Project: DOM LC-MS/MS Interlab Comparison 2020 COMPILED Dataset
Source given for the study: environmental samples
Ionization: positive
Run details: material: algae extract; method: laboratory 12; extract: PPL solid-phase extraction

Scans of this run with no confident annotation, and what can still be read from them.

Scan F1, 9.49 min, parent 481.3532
55.055:47[C4H7+] 67.055:46[C5H7+] 69.071:50[C5H9+] 81.071:65[C6H9+] 83.087:64[C6H11+] 95.087:54[C7H11+] 97.102:100[C7H13+] 107.087:40[C8H11+] 109.102:33[C8H13+] 121.102:30 125.097:99 189.113:67[C9H17O4+] 227.129:30[C12H19O4+] 481.355:85[C28H49O6+ (precursor)]
Annotation: Best ion formula, uncertain: C28H49O6+. Estimated probability 0.81.

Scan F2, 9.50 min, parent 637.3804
57.071:22[C4H9+] 61.030:33[C2H5O2+] 67.055:23[C5H7+] 69.071:18[C5H9+] 71.087:23[C5H11+] 81.071:33[C6H9+] 83.087:20[C6H11+] 85.030:56[C4H5O2+] 91.040:39[C3H7O3+] 95.087:41[C7H11+] 97.030:44[C5H5O2+] 109.102:25[C8H13+] 127.040:25[C6H7O3+] 313.275:100[C19H37O3+]
Annotation: Best ion formula, uncertain: C31H57O13+.

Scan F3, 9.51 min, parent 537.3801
67.055:49[C5H7+] 69.071:63[C5H9+] 81.071:80[C6H9+] 83.087:48[C6H11+] 93.071:43[C7H9+] 95.087:81[C7H11+] 109.029:45[C6H5O2+] 109.102:41[C8H13+] 111.045:43[C6H7O2+] 121.102:100 135.118:60 237.222:44[C16H29O+] 245.140:56[C12H21O5+] 537.380:54[C31H53O7+ (precursor)]
Annotation: Best ion formula, uncertain: C31H53O7+. Estimated probability 0.82.

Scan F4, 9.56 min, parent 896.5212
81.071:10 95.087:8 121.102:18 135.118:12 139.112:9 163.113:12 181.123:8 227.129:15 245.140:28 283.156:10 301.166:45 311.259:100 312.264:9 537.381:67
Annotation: Small ions: 163.113 C11H15O+, 139.112 C9H15O+, 95.087 C7H11+, 81.071 C6H9+.

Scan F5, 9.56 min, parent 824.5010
71.087:6[C5H11+] 83.087:7[C6H11+] 97.102:10[C7H13+] 107.087:14[C8H11+] 125.097:16 135.081:11[C9H11O+] 142.123:9[C8H16NO+] 153.092:11[C9H13O2+] 170.118:100[C9H16NO2+] 189.113:7[C9H17O4+] 244.156:22[C12H22NO4+] 313.275:55[C19H37O3+] 482.387:88[C28H52NO5+] 483.390:12
Annotation: C40H74NO16+; most likely C40H73NO16 as [M+H]+. No structure assigned. Estimated probability 0.84.

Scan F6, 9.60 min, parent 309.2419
55.055:32[C4H7+] 67.055:65[C5H7+] 69.071:52[C5H9+] 81.071:100[C6H9+] 83.086:35[C6H11+] 93.071:40[C7H9+] 95.086:92[C7H11+] 107.086:46[C8H11+] 109.102:70[C8H13+] 121.102:45 123.081:55 133.101:32 291.196:41 309.243:64[C19H33O3+ (precursor)]
Annotation: A weak lead: MG 16:2, C19H34O4, [M+H-H2O]+. Estimated probability 0.55.

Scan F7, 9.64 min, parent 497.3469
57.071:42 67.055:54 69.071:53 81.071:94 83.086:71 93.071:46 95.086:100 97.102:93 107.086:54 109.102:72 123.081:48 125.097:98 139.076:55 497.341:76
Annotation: Small ions: 109.102 C8H13+, 107.086 C8H11+, 97.102 C7H13+, 95.086 C7H11+, 93.071 C7H9+, 83.086 C6H11+, 81.071 C6H9+, 69.071 C5H9+, 67.055 C5H7+.

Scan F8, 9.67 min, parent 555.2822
67.055:28[C5H7+] 69.071:29[C5H9+] 81.071:48[C6H9+] 83.086:36[C6H11+] 95.086:43[C7H11+] 97.102:31[C7H13+] 109.102:29[C8H13+] 121.102:56 123.117:26 135.117:50 149.133:25[C11H17+] 219.211:76 237.222:100 311.258:73
Annotation: Ion formula C25H47O11S+; adduct and structure open. Likely class: Glycerolipids. Estimated probability 0.91.

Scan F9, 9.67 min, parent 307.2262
67.055:34[C5H7+] 69.071:34[C5H9+] 81.071:52[C6H9+] 93.071:39[C7H9+] 95.086:56[C7H11+] 107.086:49[C8H11+] 109.102:45[C8H13+] 119.086:45[C9H11+] 121.102:41 123.081:67 133.102:36 151.112:40[C10H15O+] 275.201:100 289.179:45
Annotation: Ion formula C19H31O3+; adduct and structure open. Estimated probability 1.00.
Structure candidates for C19H30O3 [M+H]+, most likely first: CCC=CCC1C(=O)C=CC1CCCCCCCC(=O)OC, p=0.10; not listed, p=0.90

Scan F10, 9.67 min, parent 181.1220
81.071:3[C6H9+] 93.071:5[C7H9+ loss of C4H8O2] 95.086:9[C7H11+ loss of C4H6O2] 107.086:14[C8H11+ loss of C3H6O2] 121.102:10 123.081:3 125.060:2[C7H9O2+ loss of C4H8] 135.117:29 136.120:2 139.076:6[C8H11O2+ loss of C3H6] 145.101:7[C11H13+ loss of 2 H2O] 153.128:2[C10H17O+ loss of CO] 163.112:23[C11H15O+ loss of H2O] 181.122:100[C11H17O2+ (precursor)]
Annotation: [M+H]+ of C11H16O2, probably Dihydroactinidiolide, CC1(C)CCCC2(C)OC(=O)C=C12. Likely class: Benzofurans. Estimated probability 0.84.
Structure candidates for C11H16O2 [M+H]+, most likely first: Dihydroactinidiolide, CC1(C)CCCC2(C)OC(=O)C=C12, p=0.84; not listed, p=0.16

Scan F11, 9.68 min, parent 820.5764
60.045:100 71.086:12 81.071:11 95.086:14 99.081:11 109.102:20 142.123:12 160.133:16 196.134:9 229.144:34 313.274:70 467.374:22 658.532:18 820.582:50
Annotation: Small ions: 109.102 C8H13+, 99.081 C6H11O+, 95.086 C7H11+, 81.071 C6H9+, 71.086 C5H11+, 60.045 C2H6NO+.

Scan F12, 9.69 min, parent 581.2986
57.035:71[C3H5O+] 73.029:39[C3H5O2+] 81.071:30[C6H9+] 85.029:26[C4H5O2+] 95.086:36[C7H11+] 99.045:33[C5H7O2+] 109.029:48[C6H5O2+] 109.102:27[C8H13+] 111.045:43[C6H7O2+] 117.055:100[C5H9O3+] 127.039:43[C6H7O3+] 191.001:57[C6H7O5S+] 327.162:36 343.070:81
Annotation: Best ion formula, uncertain: C27H49O11S+. Another ion of the same compound would help confirm this. Estimated probability 0.58.

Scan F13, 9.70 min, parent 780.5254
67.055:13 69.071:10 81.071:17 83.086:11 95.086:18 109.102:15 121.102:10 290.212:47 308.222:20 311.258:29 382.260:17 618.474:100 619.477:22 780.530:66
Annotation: Small ions: 109.102 C8H13+, 95.086 C7H11+, 83.086 C6H11+, 81.071 C6H9+, 69.071 C5H9+, 67.055 C5H7+.

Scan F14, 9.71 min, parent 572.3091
67.055:23[C5H7+] 69.071:27[C5H9+] 81.071:45[C6H9+] 83.086:35[C6H11+] 95.086:36[C7H11+] 97.102:26[C7H13+] 107.086:24[C8H11+] 109.102:29[C8H13+] 121.102:52 135.117:39 219.211:60 237.222:100 311.258:80 329.269:26
Annotation: Ion formula C25H50NO11S+; adduct and structure open. Estimated probability 0.99.

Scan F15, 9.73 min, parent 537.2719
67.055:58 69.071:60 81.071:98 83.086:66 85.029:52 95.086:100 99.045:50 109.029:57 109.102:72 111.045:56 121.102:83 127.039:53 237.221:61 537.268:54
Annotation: Small ions: 111.045 C6H7O2+, 109.102 C8H13+, 109.029 C6H5O2+, 99.045 C5H7O2+, 95.086 C7H11+, 85.029 C4H5O2+, 83.086 C6H11+, 81.071 C6H9+, 69.071 C5H9+, 67.055 C5H7+.

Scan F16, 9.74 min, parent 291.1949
67.055:24[C5H7+] 81.071:34[C6H9+] 93.071:32[C7H9+] 95.086:34[C7H11+] 107.086:30[C8H11+] 109.102:25[C8H13+] 119.086:32[C9H11+] 121.102:34 123.081:24 147.117:23[C11H15+] 163.112:27[C11H15O+] 251.047:100 273.185:59 291.196:96[C18H27O3+ (precursor)]
Annotation: Ion formula C18H27O3+; adduct and structure open. Estimated probability 0.99.

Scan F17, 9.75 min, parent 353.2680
67.055:47[C5H7+] 69.071:53[C5H9+] 81.071:80[C6H9+] 83.086:42[C6H11+] 93.071:48[C7H9+] 95.086:100[C7H11+] 97.066:39[C6H9O+] 107.086:65[C8H11+] 109.102:84[C8H13+] 121.102:56 123.081:63 125.097:46 135.117:49 261.222:36
Annotation: C21H37O4+; most likely C21H36O4 as [M+H]+. No structure assigned. Estimated probability 0.84.

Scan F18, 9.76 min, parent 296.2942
55.055:6[C4H7+] 67.055:7[C5H7+] 69.071:9[C5H9+] 72.082:5[C4H10N+] 81.071:9[C6H9+] 83.087:8[C6H11+] 86.097:24[C5H12N+] 95.086:12[C7H11+] 97.102:5[C7H13+] 109.102:8[C8H13+] 196.207:100[C13H26N+] 197.210:8 210.222:37[C14H28N+ loss of C5H10O] 256.264:6
Annotation: C19H38NO+; most likely C19H37NO as [M+H]+. No structure assigned. Estimated probability 0.81.

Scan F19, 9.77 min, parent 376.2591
57.071:14[C4H9+] 81.071:3[C6H9+] 95.087:4[C7H11+] 97.066:4[C6H9O+] 99.045:3[C5H7O2+] 109.102:3[C8H13+] 121.102:3 123.081:3 209.129:7[C11H17N2O2+] 275.176:3 292.203:8[C16H26N3O2+ loss of C5H8O] 293.186:8 302.187:16[C17H24N3O2+ loss of C4H10O] 376.260:100[C21H34N3O3+ (precursor)]
Annotation: Best ion formula, uncertain: C21H34N3O3+. Estimated probability 0.58.
Structure candidates for C21H33N3O3 [M+H]+, most likely first: CC(C)(C)C(=O)Nc1cc(NC(=O)C(C)(C)C)cc(NC(=O)C(C)(C)C)c1, p=0.38; 16-[(aminocarbonyl)hydrazono]stachan-18-oic acid, CC12CCC3C(CCC4C(C)(C(=O)O)CCCC34C)(CC1=NNC(N)=O)C2, p=0.06; not listed, p=0.56

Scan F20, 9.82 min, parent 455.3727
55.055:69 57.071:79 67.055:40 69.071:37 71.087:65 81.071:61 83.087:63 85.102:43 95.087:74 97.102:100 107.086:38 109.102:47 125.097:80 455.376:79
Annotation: Small ions: 109.102 C8H13+, 107.086 C8H11+, 97.102 C7H13+, 95.087 C7H11+, 85.102 C6H13+, 83.087 C6H11+, 81.071 C6H9+.

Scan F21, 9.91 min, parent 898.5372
71.087:7[C5H11+] 95.087:9[C7H11+] 121.102:12 139.112:8[C9H15O+] 163.112:12[C11H15O+] 181.123:9[C11H17O2+] 227.129:13[C12H19O4+] 245.139:26[C12H21O5+] 283.155:10[C15H23O5+] 301.166:42[C15H25O6+] 313.275:100[C19H37O3+] 314.278:9 539.396:62[C31H55O7+] 540.400:9
Annotation: C43H80NO18+; most likely C43H76O18 as [M+NH4]+. No structure assigned. Estimated probability 0.79.

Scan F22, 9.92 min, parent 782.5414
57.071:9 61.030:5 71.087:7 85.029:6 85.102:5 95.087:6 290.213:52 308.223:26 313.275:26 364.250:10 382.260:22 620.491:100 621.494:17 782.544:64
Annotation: Precursor loses C6H10O5 to 620.491. Small ions: 95.087 C7H11+, 85.102 C6H13+, 85.029 C4H5O2+.

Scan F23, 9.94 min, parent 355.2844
67.055:54[C5H7+] 69.071:38[C5H9+] 81.071:93[C6H9+] 83.087:39[C6H11+] 95.087:100[C7H11+] 97.102:30[C7H13+] 107.086:31[C8H11+] 109.102:67[C8H13+] 121.102:41 123.118:39 135.118:28 245.227:60[C18H29+] 263.238:64[C18H31O+ loss of C3H8O3] 337.275:31[C21H37O3+ loss of H2O]
Annotation: C21H39O4+; most likely C21H38O4 as [M+H]+. No structure assigned. Estimated probability 0.97.

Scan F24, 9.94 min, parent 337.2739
55.055:23[C4H7+] 67.055:52[C5H7+] 69.071:48[C5H9+] 81.071:76[C6H9+] 83.087:39[C6H11+] 93.071:28[C7H9+] 95.087:88[C7H11+] 97.102:25[C7H13+] 107.086:27[C8H11+] 109.102:58[C8H13+] 121.102:32 123.081:26 123.118:28 337.275:100[C21H37O3+ (precursor)]
Annotation: Probably MG 18:2, C21H38O4, as [M+H-H2O]+. Estimated probability 0.90.

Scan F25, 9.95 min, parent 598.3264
67.055:40[C5H7+] 69.071:20[C5H9+] 81.071:64[C6H9+] 83.087:20[C6H11+] 95.087:68[C7H11+] 107.086:19[C8H11+] 109.102:49[C8H13+] 121.102:32 123.118:29 133.102:22 161.133:19[C12H17+] 245.227:82[C18H29+] 263.238:100[C18H31O+] 337.275:48[C21H37O3+]
Annotation: A weak lead: SQMG 18:2, C27H48O11S, [M+NH4]+. Estimated probability 0.57.

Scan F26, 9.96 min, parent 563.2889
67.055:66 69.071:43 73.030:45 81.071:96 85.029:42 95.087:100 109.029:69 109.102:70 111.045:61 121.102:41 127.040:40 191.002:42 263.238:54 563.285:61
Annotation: Formula candidates: C27H47O10S+ (85% of fragment height). Small ions: 127.040 C6H7O3+, 111.045 C6H7O2+, 109.102 C8H13+, 109.029 C6H5O2+, 95.087 C7H11+, 85.029 C4H5O2+, 81.071 C6H9+.

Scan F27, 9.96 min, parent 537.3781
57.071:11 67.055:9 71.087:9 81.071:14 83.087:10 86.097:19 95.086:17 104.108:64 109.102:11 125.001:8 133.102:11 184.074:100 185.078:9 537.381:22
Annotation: Small ions: 109.102 C8H13+, 104.108 C5H14NO+, 95.086 C7H11+, 86.097 C5H12N+, 83.087 C6H11+, 81.071 C6H9+, 71.087 C5H11+. Often a marker: 104.108 (choline); isomers are possible.

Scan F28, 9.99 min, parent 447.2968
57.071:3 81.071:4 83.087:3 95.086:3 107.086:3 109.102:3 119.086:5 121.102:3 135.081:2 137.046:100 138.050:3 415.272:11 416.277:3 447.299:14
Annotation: Formula candidates: C24H39N4O4+ (81% of fragment height). Small ions: 137.046 C5H5N4O+.

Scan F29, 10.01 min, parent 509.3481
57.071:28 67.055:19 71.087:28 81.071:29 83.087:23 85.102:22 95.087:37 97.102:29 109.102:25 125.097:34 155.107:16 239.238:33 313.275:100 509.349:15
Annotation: Formula candidates: C29H49O7+ (74% of fragment height). Small ions: 109.102 C8H13+, 97.102 C7H13+, 95.087 C7H11+, 85.102 C6H13+, 83.087 C6H11+, 81.071 C6H9+.
